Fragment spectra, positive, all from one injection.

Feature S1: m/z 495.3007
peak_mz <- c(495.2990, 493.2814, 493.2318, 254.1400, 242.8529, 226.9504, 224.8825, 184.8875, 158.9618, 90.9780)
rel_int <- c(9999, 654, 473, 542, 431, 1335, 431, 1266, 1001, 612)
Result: Ion formula probably C29H45NaO3P+. Another ion of the same compound would help confirm this. RT = 8.3 min

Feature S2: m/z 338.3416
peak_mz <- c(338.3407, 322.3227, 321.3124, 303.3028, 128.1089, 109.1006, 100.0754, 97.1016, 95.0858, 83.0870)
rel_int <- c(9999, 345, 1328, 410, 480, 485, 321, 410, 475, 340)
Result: The ion is C22H44NO+. RT = 8.3 min

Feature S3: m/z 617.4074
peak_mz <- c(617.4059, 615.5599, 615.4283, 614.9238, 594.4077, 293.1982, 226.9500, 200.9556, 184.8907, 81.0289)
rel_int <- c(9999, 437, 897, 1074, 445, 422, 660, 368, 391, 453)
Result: Ion formula probably C36H57O8+. A better scan would help confirm this. RT = 8.5 min

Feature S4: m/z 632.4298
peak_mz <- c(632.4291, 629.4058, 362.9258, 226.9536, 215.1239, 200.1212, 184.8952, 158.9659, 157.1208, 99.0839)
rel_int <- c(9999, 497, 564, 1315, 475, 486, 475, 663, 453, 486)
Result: Ion formula probably C33H63NO8P+. A better scan would help confirm this. RT = 8.4 min

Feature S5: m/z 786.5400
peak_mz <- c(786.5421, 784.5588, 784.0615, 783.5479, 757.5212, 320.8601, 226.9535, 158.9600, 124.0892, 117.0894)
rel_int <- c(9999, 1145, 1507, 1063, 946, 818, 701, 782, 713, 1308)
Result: Ion formula probably C46H77NO7P+. A better scan would help confirm this. RT = 8.5 min

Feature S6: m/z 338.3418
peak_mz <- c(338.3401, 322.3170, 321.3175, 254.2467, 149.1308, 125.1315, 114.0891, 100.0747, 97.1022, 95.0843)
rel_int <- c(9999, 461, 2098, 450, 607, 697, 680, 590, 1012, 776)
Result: The ion is C22H44NO+. RT = 8.3 min

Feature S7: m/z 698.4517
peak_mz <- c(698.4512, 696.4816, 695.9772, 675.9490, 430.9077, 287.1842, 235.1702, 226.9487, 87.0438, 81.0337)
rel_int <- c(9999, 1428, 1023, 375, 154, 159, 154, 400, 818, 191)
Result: Low-mass fragments fit 87.0438 C4H7O2+, 81.0337 C5H5O+. No formula scored well. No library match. RT = 8.4 min

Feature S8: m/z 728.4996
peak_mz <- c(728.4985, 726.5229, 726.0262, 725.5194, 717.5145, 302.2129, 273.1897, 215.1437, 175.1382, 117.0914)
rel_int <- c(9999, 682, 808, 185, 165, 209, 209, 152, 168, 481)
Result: Low-mass fragments fit 117.0914 C6H13O2+. No formula scored well. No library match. RT = 8.2 min

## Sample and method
Species: Homo sapiens
MS platform: maXis
Preparation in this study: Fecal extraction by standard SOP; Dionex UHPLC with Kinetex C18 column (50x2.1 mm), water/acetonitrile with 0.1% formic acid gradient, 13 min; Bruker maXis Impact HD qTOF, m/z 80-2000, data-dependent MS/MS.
Material: feces
Dataset: Danone fermentation study
Accession: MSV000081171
